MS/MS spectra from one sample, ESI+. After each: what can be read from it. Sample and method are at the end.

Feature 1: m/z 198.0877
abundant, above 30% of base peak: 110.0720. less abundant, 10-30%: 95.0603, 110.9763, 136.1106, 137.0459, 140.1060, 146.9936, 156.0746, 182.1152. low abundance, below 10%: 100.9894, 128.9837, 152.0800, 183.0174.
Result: [M+H]+ of C8H11N3O3; best candidate, uncertain: N-Acetylhistidine, CC(=O)NC(Cc1cnc[nH]1)C(=O)O. This spectrum alone may not be enough to confirm it. Retention time: 0.4 min.
Peaks:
  m/z 95.0603 C5H7N2+ (loss of C3H5NO3)
  m/z 110.0720 C5H8N3+ (loss of C3H4O3)
Possible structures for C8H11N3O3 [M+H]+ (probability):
  0.64 N-Acetylhistidine, CC(=O)NC(Cc1cnc[nH]1)C(=O)O
  0.36 not listed

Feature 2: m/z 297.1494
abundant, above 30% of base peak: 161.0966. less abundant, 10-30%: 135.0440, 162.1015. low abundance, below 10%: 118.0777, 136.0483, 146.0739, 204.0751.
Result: C19H21O3+; most likely C19H20O3 as [M+H]+. No structure assigned. Retention time: 7.6 min.
Peaks:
  m/z 135.0440 C8H7O2+ (loss of C11H14O)
  m/z 161.0966 C11H13O+ (loss of C8H8O2)
Possible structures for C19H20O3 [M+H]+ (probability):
  0.11 1-(4-tert-butylphenyl)-2-(4-methoxyphenyl)ethane-1,2-dione, COc1ccc(C(=O)C(=O)c2ccc(C(C)(C)C)cc2)cc1
  0.89 not listed

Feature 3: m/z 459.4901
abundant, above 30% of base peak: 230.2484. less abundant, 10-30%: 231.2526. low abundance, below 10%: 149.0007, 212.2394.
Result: Best ion formula, uncertain: C28H63N2O2+. Retention time: 6.1 min.
Peaks:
  m/z 230.2484 C14H32NO+

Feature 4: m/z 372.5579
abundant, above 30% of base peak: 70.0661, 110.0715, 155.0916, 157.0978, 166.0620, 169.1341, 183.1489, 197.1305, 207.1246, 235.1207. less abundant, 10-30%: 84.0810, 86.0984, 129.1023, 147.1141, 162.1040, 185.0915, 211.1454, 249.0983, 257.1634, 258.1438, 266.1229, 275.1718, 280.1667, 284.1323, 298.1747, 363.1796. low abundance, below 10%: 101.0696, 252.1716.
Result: Small ions: 169.1341 C9H17N2O+, 157.0978 C7H13N2O2+, 110.0715 C5H8N3+, 84.0810 C5H10N+. Often a marker: 110.0715 (histidine immonium); isomers are possible. Retention time: 3.5 min.

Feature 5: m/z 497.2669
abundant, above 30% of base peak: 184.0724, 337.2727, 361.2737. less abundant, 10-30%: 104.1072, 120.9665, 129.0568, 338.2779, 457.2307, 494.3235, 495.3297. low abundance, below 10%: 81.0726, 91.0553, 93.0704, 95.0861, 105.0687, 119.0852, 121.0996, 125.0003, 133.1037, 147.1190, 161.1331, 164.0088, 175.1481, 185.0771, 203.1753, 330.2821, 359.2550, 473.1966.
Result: Small ions: 161.1331 C12H17+, 104.1072 C5H14NO+, 95.0861 C7H11+, 93.0704 C7H9+. Often a marker: 104.1072 (choline); isomers are possible. Retention time: 6.7 min.

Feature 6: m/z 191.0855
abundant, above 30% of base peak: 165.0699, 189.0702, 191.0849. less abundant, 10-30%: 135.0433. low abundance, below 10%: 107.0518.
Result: Best ion formula, uncertain: C15H11+. Retention time: 7.0 min.

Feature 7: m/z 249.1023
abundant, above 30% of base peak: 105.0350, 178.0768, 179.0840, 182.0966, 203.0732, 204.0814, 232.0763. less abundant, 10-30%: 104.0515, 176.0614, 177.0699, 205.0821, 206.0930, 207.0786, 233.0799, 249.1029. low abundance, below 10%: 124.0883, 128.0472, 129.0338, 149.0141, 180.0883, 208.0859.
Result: Losses from the precursor: NH3 to 232.0763, CH3NO to 204.0814. Retention time: 5.1 min.

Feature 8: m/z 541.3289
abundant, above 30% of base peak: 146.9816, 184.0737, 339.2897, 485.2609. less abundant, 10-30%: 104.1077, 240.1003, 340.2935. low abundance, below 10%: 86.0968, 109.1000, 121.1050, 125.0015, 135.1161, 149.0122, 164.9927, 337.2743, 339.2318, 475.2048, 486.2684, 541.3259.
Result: Small ions: 104.1077 C5H14NO+, 86.0968 C5H12N+. Retention time: 7.1 min.

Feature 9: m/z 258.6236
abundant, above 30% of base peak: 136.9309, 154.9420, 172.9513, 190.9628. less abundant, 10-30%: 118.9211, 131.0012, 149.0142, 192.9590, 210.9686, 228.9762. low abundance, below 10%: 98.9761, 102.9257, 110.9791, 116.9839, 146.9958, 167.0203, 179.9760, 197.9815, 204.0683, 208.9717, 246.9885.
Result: Reads as inorganic or metal-containing ion. Retention time: 6.7 min.

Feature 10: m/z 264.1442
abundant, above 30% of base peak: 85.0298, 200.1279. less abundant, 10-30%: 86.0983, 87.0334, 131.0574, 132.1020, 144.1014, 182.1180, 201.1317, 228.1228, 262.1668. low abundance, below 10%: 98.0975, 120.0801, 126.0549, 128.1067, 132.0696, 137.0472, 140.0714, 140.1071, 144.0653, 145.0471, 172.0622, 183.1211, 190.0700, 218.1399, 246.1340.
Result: Best ion formula, uncertain: C11H22NO6+. This spectrum alone may not be enough to confirm it. Retention time: 0.4 min.

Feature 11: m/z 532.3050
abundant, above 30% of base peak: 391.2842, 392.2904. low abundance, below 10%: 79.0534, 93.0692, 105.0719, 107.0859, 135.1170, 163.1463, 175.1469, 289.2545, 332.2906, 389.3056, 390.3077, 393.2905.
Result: Ion formula C26H47NO8P+; adduct and structure open. Retention time: 7.2 min.

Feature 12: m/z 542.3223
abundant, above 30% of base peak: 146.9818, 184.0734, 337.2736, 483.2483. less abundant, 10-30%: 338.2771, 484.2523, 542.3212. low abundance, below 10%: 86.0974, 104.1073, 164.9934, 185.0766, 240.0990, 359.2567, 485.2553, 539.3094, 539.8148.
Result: Best ion formula, uncertain: C26H50NNaO7P+. Likely class: Glycerophospholipids. Retention time: 6.7 min.
Peaks:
  m/z 86.0974 C5H12N+
  m/z 104.1073 C5H14NO+
  m/z 146.9818 C2H5NaO4P+
  m/z 164.9934 C2H7NaO5P+
  m/z 337.2736 C19H38NaO3+
  m/z 359.2567 C21H36NaO3+ (loss of C5H14NO4P)
  m/z 483.2483 C23H41NaO7P+ (loss of C3H9N)
  m/z 542.3212 precursor

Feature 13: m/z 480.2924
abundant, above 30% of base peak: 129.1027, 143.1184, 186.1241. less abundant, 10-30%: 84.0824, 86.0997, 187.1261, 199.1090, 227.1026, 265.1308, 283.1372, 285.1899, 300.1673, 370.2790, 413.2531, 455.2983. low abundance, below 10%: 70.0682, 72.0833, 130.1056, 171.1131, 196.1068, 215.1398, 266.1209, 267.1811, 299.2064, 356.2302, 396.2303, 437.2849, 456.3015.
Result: Small ions: 143.1184 C7H15N2O+, 129.1027 C6H13N2O+. Retention time: 3.8 min.

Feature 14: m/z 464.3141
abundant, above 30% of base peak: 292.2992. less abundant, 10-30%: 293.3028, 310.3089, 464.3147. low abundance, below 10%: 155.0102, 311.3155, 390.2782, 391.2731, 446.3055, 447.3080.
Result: Ion formula C23H47NO6P+; adduct and structure open. This scan alone may not settle the call. Retention time: 7.3 min.

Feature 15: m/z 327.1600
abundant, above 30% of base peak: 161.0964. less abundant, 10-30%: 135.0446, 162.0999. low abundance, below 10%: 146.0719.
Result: C20H23O4+; most likely C20H22O4 as [M+H]+. No structure assigned. Retention time: 7.5 min.
Peaks:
  m/z 135.0446 C8H7O2+ (loss of C12H16O2)
  m/z 161.0964 C11H13O+ (loss of C9H10O3)

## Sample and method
Source given for the study: food metagenome
Instrument: maXis
Sample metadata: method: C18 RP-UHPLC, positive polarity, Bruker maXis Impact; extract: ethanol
Title: GFOP - Food - Plate5 meat
Keywords: Global FoodOmics, food, metabolome, meat, raw, microbiome
